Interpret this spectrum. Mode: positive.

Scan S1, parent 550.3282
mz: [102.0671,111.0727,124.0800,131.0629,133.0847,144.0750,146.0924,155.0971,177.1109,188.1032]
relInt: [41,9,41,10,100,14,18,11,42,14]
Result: By mass alone: 144.0750 C5H10N3O2+. Eluted at 180 s.

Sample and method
Source: Homo sapiens
Instrument: maXis
Study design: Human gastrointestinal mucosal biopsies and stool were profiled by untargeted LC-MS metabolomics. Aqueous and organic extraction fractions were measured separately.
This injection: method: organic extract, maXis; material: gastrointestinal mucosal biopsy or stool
Data set: Human dataset
Repository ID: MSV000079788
